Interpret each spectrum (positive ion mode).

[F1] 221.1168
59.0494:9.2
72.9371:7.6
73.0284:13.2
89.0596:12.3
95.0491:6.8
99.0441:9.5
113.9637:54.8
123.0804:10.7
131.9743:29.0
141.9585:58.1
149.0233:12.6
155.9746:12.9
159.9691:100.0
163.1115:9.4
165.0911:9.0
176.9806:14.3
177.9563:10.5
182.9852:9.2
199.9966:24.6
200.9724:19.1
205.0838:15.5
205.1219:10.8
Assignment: Best ion formula, uncertain: C13H17O3+. The call may need more than this one scan. Much of the strong signal is not assigned to this ion. tR 2.0 min.

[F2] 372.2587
70.0652:4.6
73.0284:2.9
86.0963:2.8
87.0440:4.3 = C4H7O2+
89.0596:100.0 = C4H9O2+
90.0632:4.7
99.0440:1.6
107.0703:2.8
133.0859:73.3 = C6H13O3+
134.0891:4.1
177.1122:21.3 = C8H17O4+
178.1152:1.6
221.1378:3.1
239.1482:4.4 = C10H23O6+
257.0100:3.8
275.0205:2.8
283.1743:3.5
293.0316:3.0
327.2011:62.9 = C14H31O8+ (loss of C2H7N)
328.2049:6.3
336.1804:2.4
372.2589:10.9 = C16H38NO8+ (precursor)
Assignment: C16H38NO8+; most likely C16H34O8 as [M+NH4]+. No structure assigned. Class: Organooxygen compounds. tR 1.0 min.
Ranked candidates for C16H34O8 [M+NH4]+: CCOCCOCCOCCOCCOCCOCCOCCO, p=30%; CCC(O)COCCOCCOCCOCCOCCOCCO, p=5%; not listed, p=65%

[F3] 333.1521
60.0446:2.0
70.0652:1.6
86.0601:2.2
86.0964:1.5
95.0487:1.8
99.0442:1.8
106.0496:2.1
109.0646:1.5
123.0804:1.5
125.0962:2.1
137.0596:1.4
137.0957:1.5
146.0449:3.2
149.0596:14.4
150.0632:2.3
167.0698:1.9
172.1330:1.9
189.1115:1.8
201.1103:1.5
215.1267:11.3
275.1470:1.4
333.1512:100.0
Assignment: Neutral losses: C5H8O4 to 201.1103. Small ions: 172.1330 C9H18NO2+, 146.0449 C5H8NO4+, 137.0957 C9H13O+, 125.0962 C8H13O+, 123.0804 C8H11O+, 109.0646 C7H9O+, 106.0496 C3H8NO3+, 99.0442 C5H7O2+, 95.0487 C6H7O+, 86.0964 C5H12N+, 86.0601 C4H8NO+, 70.0652 C4H8N+, 60.0446 C2H6NO+. tR 2.6 min.

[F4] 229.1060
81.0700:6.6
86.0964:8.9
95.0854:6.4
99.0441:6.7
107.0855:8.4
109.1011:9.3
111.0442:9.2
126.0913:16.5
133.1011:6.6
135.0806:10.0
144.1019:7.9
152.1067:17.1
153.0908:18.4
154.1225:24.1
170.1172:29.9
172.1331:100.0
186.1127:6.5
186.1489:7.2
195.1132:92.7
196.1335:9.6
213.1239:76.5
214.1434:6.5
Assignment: Small ions: 152.1067 C9H14NO+, 135.0806 C9H11O+, 126.0913 C7H12NO+, 111.0442 C6H7O2+, 109.1011 C8H13+, 107.0855 C8H11+, 99.0441 C5H7O2+, 95.0854 C7H11+, 86.0964 C5H12N+, 81.0700 C6H9+. tR 2.2 min.

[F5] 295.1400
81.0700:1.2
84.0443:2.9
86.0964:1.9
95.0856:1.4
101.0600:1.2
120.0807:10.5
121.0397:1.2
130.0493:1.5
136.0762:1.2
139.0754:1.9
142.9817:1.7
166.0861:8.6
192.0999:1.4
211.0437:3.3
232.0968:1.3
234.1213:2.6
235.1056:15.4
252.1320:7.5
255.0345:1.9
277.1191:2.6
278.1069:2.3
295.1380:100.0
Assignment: Small ions: 136.0762 C8H10NO+, 130.0493 C5H8NO3+, 120.0807 C8H10N+, 101.0600 C5H9O2+, 95.0856 C7H11+, 86.0964 C5H12N+, 84.0443 C4H6NO+, 81.0700 C6H9+. tR 0.8 min.

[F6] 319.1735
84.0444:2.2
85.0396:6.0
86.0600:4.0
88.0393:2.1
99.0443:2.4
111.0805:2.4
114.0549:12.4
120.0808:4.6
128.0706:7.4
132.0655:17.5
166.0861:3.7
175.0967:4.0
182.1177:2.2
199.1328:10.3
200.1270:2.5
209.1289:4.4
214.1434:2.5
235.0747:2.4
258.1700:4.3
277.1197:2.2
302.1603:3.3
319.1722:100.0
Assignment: Small ions: 132.0655 C5H10NO3+, 128.0706 C6H10NO2+, 120.0808 C8H10N+, 114.0549 C5H8NO2+, 111.0805 C7H11O+, 99.0443 C5H7O2+, 88.0393 C3H6NO2+, 86.0600 C4H8NO+, 85.0396 C3H5N2O+, 84.0444 C4H6NO+. tR 2.7 min.

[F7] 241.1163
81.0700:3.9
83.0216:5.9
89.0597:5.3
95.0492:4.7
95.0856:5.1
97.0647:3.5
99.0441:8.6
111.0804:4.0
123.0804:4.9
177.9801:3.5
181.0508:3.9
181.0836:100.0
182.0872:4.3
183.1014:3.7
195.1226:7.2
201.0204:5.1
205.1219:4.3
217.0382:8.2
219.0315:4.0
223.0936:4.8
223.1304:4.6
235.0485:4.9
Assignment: Small ions: 99.0441 C5H7O2+, 89.0597 C4H9O2+. tR 1.5 min.

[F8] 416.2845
70.0653:5.4
86.0964:5.2
87.0439:2.2
89.0597:100.0 = C4H9O2+
119.0854:2.4
133.0859:79.6 = C6H13O3+
140.0683:5.8
177.1121:30.1 = C8H17O4+
187.1440:2.4
218.9940:7.7
221.1383:5.5 = C10H21O5+
257.0109:7.6
259.0482:4.0
275.0212:12.0
277.0588:4.9
283.1755:4.9 = C12H27O7+
293.0297:8.8
337.0942:8.2
343.0905:2.4
371.2270:67.8 = C16H35O9+ (loss of C2H7N)
372.2313:7.3
416.2831:21.2 = C18H42NO9+ (precursor)
Assignment: C18H42NO9+; most likely C18H38O9 as [M+NH4]+. No structure assigned. tR 0.9 min.
Ranked candidates for C18H38O9 [M+NH4]+: 3,6,9,12,15,18,21,24-octaoxahexacosan-1-ol, CCOCCOCCOCCOCCOCCOCCOCCOCCO, p=41%; not listed, p=59%

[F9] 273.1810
60.0559:4.9
88.0393:11.5 = C3H6NO2+
99.0441:2.6 = C5H7O2+
100.0756:3.3 = C5H10NO+
107.0856:2.7 = C8H11+
109.0648:2.7 = C7H9O+
111.0803:3.3 = C7H11O+
135.0804:3.5 = C9H11O+
137.0962:2.9 = C9H13O+
149.0961:3.3 = C10H13O+
153.0909:5.0 = C9H13O2+
166.1225:7.0 = C10H16NO+
169.0859:5.7 = C9H13O3+
193.1215:3.1 = C12H17O2+ (loss of CH8N2O2)
210.1487:3.3 = C12H20NO2+ (loss of CH5NO2)
211.1304:4.0
213.1108:3.1
219.1492:6.7 = C13H19N2O+ (loss of 3 H2O)
237.1600:4.2 = C13H21N2O2+ (loss of 2 H2O)
255.1701:13.3 = C13H23N2O3+ (loss of H2O)
256.1174:3.8
273.1812:100.0 = C13H25N2O4+ (precursor)
Assignment: C13H25N2O4+; most likely C13H24N2O4 as [M+H]+. No structure assigned. This scan alone may not settle the call. tR 2.6 min.

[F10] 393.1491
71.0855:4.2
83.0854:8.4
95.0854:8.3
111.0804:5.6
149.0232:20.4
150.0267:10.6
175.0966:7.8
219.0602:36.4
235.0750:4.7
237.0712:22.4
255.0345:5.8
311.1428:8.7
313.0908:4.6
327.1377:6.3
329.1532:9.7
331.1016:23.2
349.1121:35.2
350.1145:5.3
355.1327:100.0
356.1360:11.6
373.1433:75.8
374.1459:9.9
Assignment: Neutral losses: HF to 373.1433. Small ions: 111.0804 C7H11O+, 95.0854 C7H11+, 83.0854 C6H11+. tR 2.9 min.

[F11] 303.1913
70.0652:100.0 = C4H8N+
87.0440:5.7 = C4H7O2+
112.0757:6.5 = C6H10NO+
113.0597:49.4 = C6H9O2+
114.0549:9.4 = C5H8NO2+
115.0390:4.6 = C5H7O3+
115.0866:14.3 = C5H11N2O+
116.0706:13.6 = C5H10NO2+
125.0962:2.8
133.0969:3.2
137.0597:5.3 = C8H9O2+
151.0390:4.0
170.1175:4.3 = C9H16NO2+
229.1624:3.8
239.1754:4.6 = C13H23N2O2+ (loss of CH2O2 + H2O)
240.1593:21.7 = C13H22NO3+ (loss of CH5NO2)
242.1385:3.8
267.1338:19.1
267.1701:7.8 = C14H23N2O3+ (loss of 2 H2O)
285.1443:12.5
285.1809:7.6 = C14H25N2O4+ (loss of H2O)
303.1915:50.1 = C14H27N2O5+ (precursor)
Assignment: [M+H]+ of C14H26N2O5; a weak lead is 9-[[(1S)-4-amino-1-carboxybutyl]amino]-9-oxononanoic acid, NCCCC(NC(=O)CCCCCCCC(=O)O)C(=O)O or something close to it. Class: Carboxylic acids and derivatives. tR 2.3 min.
Ranked candidates for C14H26N2O5 [M+H]+: 9-[[(1S)-4-amino-1-carboxybutyl]amino]-9-oxononanoic acid, NCCCC(NC(=O)CCCCCCCC(=O)O)C(=O)O, p=32%; not listed, p=68%

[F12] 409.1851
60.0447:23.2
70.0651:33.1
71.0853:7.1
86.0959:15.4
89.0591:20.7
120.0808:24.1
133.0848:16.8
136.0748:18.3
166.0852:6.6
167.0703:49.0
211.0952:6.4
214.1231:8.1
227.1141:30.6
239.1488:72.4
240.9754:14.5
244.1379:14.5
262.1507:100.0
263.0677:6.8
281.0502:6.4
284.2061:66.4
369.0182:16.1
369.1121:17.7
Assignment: Small ions: 120.0808 C8H10N+, 89.0591 C4H9O2+, 86.0959 C5H12N+, 71.0853 C5H11+, 70.0651 C4H8N+, 60.0447 C2H6NO+. tR 0.6 min.

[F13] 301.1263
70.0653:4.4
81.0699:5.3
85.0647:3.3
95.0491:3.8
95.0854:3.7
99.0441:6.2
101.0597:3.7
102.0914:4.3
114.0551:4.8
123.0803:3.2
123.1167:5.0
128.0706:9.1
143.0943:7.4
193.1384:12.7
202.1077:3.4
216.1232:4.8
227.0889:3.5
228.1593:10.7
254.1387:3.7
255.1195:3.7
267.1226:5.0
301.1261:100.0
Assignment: Small ions: 128.0706 C6H10NO2+, 123.1167 C9H15+, 123.0803 C8H11O+, 114.0551 C5H8NO2+, 102.0914 C5H12NO+, 101.0597 C5H9O2+, 99.0441 C5H7O2+, 95.0854 C7H11+, 95.0491 C6H7O+, 85.0647 C5H9O+, 81.0699 C6H9+, 70.0653 C4H8N+. tR 2.6 min.

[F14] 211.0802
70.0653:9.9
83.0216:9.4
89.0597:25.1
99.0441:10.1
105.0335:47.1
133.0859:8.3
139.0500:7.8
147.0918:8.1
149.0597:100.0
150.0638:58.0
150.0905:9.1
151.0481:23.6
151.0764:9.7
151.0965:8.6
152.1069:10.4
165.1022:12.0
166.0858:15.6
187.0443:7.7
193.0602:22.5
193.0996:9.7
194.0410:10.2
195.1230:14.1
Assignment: Small ions: 151.0965 C6H15O4+, 133.0859 C6H13O3+, 99.0441 C5H7O2+, 89.0597 C4H9O2+. tR 0.4 min.

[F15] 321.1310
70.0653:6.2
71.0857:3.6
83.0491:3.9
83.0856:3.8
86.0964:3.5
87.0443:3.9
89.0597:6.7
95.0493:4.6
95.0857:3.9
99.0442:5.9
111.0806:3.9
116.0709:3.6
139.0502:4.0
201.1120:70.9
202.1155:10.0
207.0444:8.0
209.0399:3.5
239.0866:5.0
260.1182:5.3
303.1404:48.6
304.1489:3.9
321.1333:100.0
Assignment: Small ions: 139.0502 C6H7N2O2+, 116.0709 C5H10NO2+, 111.0806 C7H11O+, 99.0442 C5H7O2+, 95.0857 C7H11+, 95.0493 C6H7O+, 89.0597 C4H9O2+, 87.0443 C4H7O2+, 83.0856 C6H11+, 83.0491 C5H7O+, 71.0857 C5H11+, 70.0653 C4H8N+. tR 0.6 min.

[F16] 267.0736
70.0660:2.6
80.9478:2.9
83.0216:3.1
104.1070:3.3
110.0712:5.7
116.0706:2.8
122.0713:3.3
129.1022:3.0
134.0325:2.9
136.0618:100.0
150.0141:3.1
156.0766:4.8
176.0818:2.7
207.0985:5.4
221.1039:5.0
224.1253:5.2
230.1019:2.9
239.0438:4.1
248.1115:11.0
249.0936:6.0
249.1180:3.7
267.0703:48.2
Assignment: Best ion formula, uncertain: C10H16KN2O4+. This ion alone may not settle the call. tR 0.3 min.

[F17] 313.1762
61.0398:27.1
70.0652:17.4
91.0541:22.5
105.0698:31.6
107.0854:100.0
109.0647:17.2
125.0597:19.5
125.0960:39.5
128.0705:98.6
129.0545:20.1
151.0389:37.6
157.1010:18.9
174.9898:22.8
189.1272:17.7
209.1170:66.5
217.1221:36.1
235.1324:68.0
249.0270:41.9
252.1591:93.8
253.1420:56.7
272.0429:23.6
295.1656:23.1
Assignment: Ranked ion formulas (unconfirmed): C15H25N2O5+ 0.69. If right, neutral C15H24N2O5, [M+H]+. Assuming C15H25N2O5+: fragments: 295.1656 C15H23N2O4+, 252.1591 C14H22NO3+, 235.1324 C14H19O3+, 217.1221 C14H17O2+, 209.1170 C12H17O3+, 189.1272 C13H17O+, 157.1010 C12H13+, 151.0389 C8H7O3+, 129.0545 C6H9O3+, 128.0705 C6H10NO2+, 125.0960 C8H13O+, 125.0597 C7H9O2+, 109.0647 C7H9O+, 107.0854 C8H11+, 105.0698 C8H9+, 91.0541 C7H7+, 70.0652 C4H8N+. Neutral losses: H2O to 295.1656. tR 2.9 min.

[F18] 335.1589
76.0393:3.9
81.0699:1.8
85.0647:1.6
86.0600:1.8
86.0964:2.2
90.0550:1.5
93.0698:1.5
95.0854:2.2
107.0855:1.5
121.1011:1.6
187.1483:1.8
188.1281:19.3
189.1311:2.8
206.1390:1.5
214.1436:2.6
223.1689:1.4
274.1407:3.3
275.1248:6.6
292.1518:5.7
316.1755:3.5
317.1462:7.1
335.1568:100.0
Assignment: Small ions: 121.1011 C9H13+, 107.0855 C8H11+, 95.0854 C7H11+, 93.0698 C7H9+, 90.0550 C3H8NO2+, 86.0964 C5H12N+, 86.0600 C4H8NO+, 85.0647 C5H9O+, 81.0699 C6H9+, 76.0393 C2H6NO2+. tR 3.1 min.

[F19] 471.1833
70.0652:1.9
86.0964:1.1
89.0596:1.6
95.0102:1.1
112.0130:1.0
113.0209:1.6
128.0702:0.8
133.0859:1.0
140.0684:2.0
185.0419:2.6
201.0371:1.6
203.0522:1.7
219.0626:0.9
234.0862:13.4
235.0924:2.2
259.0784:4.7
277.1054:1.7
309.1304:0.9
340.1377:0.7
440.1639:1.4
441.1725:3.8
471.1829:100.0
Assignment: Neutral losses: CH2O to 441.1725. Small ions: 133.0859 C6H13O3+, 128.0702 C6H10NO2+, 89.0596 C4H9O2+, 86.0964 C5H12N+, 70.0652 C4H8N+. tR 2.7 min.

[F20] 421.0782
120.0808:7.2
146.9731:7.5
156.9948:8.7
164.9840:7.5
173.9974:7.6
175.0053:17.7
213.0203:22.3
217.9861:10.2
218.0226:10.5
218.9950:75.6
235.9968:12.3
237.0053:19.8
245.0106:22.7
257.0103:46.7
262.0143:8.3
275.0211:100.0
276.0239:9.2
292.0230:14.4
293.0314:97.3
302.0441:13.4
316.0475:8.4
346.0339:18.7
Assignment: Neutral losses: C6H10O4 to 275.0211. Small ions: 120.0808 C8H10N+. tR 0.8 min.

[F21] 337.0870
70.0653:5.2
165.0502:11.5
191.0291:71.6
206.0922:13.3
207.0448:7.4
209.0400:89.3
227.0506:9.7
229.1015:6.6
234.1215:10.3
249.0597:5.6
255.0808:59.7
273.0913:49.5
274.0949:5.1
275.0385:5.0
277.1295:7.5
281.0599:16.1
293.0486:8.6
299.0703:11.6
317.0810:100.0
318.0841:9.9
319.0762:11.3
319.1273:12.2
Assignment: Ranked ion formulas (unconfirmed): C20H14FO4+ 0.25. Neutral losses: H2O to 319.0762, HF to 317.0810, C6H10O4 to 191.0291. Small ions: 70.0653 C4H8N+. tR 0.8 min.

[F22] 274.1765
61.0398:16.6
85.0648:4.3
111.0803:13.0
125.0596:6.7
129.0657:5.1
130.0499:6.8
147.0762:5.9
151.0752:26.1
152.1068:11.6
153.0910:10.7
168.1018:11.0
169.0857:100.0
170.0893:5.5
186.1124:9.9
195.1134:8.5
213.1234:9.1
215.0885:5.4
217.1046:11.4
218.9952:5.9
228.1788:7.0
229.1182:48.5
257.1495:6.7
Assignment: Ranked ion formulas (unconfirmed): C12H24N3O4+ 0.67. If right, neutral C12H23N3O4, [M+H]+. Assuming C12H24N3O4+: assigned ions: 257.1495 C12H21N2O4+, 229.1182 C10H17N2O4+, 213.1234 C10H17N2O3+, 195.1134 C10H15N2O2+, 186.1124 C9H16NO3+, 169.0857 C9H13O3+, 168.1018 C9H14NO2+, 153.0910 C9H13O2+, 152.1068 C9H14NO+, 151.0752 C9H11O2+, 147.0762 C5H11N2O3+, 130.0499 C5H8NO3+, 129.0657 C5H9N2O2+, 125.0596 C7H9O2+, 111.0803 C7H11O+, 85.0648 C5H9O+. Neutral losses: C2H7N to 229.1182. tR 0.8 min.

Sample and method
Source given for the study: built environment
MS platform: Q Exactive
Sample: setting: office building; material: metal surface swab; extract: 50% ethanol; surface location: stair_handrail; method: C18 positive ESI Q Exactive Plus
Data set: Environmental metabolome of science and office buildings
Tags: built environment
MassIVE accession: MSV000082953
